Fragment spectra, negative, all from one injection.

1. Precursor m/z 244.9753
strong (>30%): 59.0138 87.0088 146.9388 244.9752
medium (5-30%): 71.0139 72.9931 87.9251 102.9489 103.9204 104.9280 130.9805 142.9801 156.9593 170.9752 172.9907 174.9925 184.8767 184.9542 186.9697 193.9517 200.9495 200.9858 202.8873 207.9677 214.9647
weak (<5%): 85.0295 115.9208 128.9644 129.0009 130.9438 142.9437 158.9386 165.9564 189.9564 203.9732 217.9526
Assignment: Reads as inorganic or metal-containing ion. CE 27.5.

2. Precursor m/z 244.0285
strong (>30%): 200.0387 [C8H10NO3S- loss of CO2] 244.0286 [C9H10NO5S- (precursor)]
medium (5-30%): 110.0614 [C6H8NO-] 122.0613 [C7H8NO-] 127.0764 130.0875 152.0070 156.0490 [C7H10NOS- loss of C2O4] 184.0331
weak (<5%): 59.0138 [C2H3O2-] 61.9884 71.0138 78.9591 82.0299 87.0087 88.0407 95.0140 96.0174 97.0661 98.9910 100.0408 113.0358 114.0564 116.0717 128.0354 138.0383 138.0928 139.0762 143.1191 151.0036 152.9961 155.0714 166.0507 198.0769 201.0421 227.1045
Assignment: Ion formula probably C9H10NO5S-. CE 27.5.

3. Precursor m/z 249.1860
strong (>30%): 249.1859 [C16H25O2- (precursor)]
weak (<5%): 59.0137 [C2H3O2-] 161.0244 205.1596 [C14H21O- loss of C2H4O] 205.1959 [C15H25- loss of CO2] 231.1758 [C16H23O- loss of H2O] 247.1696
Assignment: C16H25O2-; most likely C16H26O2 as [M-H]-. No structure assigned. Likely class: Fatty Acyls. CE 27.5.

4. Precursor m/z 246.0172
strong (>30%): 78.9591 [O3P- metaphosphate] 96.9697 [H2O4P- dihydrogen phosphate]
weak (<5%): 59.0137 62.9643 148.0404 228.0055 246.0176 [C8H9NO6P- (precursor)]
Assignment: Likely Pyridoxal 5'-phosphate, Cc1ncc(COP(=O)(O)O)c(C=O)c1O (C8H10NO6P, [M-H]-). Likely class: Pyridines and derivatives. CE 27.5.
Chance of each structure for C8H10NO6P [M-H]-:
  Pyridoxal 5'-phosphate, Cc1ncc(COP(=O)(O)O)c(C=O)c1O 85%
  other 15%

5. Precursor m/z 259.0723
strong (>30%): 86.0248 [C3H4NO2-] 92.0506 [C6H6N-] 116.0506 [C8H6N-] 171.0928 [C11H11N2- loss of C2O4] 215.0825 [C12H11N2O2- loss of CO2]
medium (5-30%): 72.0091 [C2H2NO2-] 142.0662 [C10H8N-] 144.0822 [C10H10N-] 154.0662 [C11H8N-] 156.0693 169.0769 [C11H9N2- loss of C2H2O4] 259.0726 [C13H11N2O4- (precursor)]
weak (<5%): 59.0136 78.9589 93.0542 96.9696 117.0538 129.0586 130.0662 143.0607 161.0478 172.0968 216.0860
Assignment: [M-H]- of C13H12N2O4; best candidate, uncertain: O=C(O)C1Cc2c([nH]c3ccccc23)C(C(=O)O)N1. Likely class: Harmala alkaloids. CE 27.5.
Chance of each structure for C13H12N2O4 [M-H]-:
  O=C(O)C1Cc2c([nH]c3ccccc23)C(C(=O)O)N1 64%
  other 36%

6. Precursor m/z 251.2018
strong (>30%): 251.2017 [C16H27O2- (precursor)]
weak (<5%): 59.0137 [C2H3O2-] 71.0135 [C3H3O2-] 74.9165 116.8663 116.9846 163.0033 233.1916 [C16H25O- loss of H2O]
Assignment: Tentatively the lipid FA 16:2 (C16H28O2, [M-H]-). CE 27.5.

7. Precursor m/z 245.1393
strong (>30%): 227.1288 [C12H19O4- loss of H2O] 245.1393 [C12H21O5- (precursor)]
medium (5-30%): 165.1285 [C11H17O- loss of CH4O4] 183.1389 [C11H19O2- loss of CH2O3] 201.1495 [C11H21O3- loss of CO2] 209.1182 [C12H17O3- loss of 2 H2O]
weak (<5%): 57.0345 71.0500 83.0502 97.0658 111.0814 [C7H11O-] 125.0973 155.1444 161.0248 163.1130 166.1311 171.1035 181.1235 184.1424 199.1337 202.1528 207.1023 210.1216 225.1128 228.1322 243.1236
Assignment: [M-H]- of C12H22O5; a weak lead is 5-hydroxydodecanedioic acid, O=C(O)CCCCCCC(O)CCCC(=O)O or something close to it. CE 27.5.
Chance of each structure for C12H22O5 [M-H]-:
  5-hydroxydodecanedioic acid, O=C(O)CCCCCCC(O)CCCC(=O)O 20%
  6-hydroxydodecanedioic acid, O=C(O)CCCCCC(O)CCCCC(=O)O 16%
  4-hydroxydodecanedioic acid, O=C(O)CCCCCCCC(O)CCC(=O)O (in silico) 6%
  other 58%

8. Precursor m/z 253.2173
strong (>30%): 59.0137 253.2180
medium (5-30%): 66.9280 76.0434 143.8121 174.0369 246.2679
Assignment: C16H29O2-; most likely C16H30O2 as [M-H]-. No structure assigned. CE 27.5.

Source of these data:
Source given for the study: Pterocarpus macrocarpus
Acquired on: Q Exactive
Title: Reference metabolome of Pterocarpus macrocarpus, several tissues, redundant spectra removed
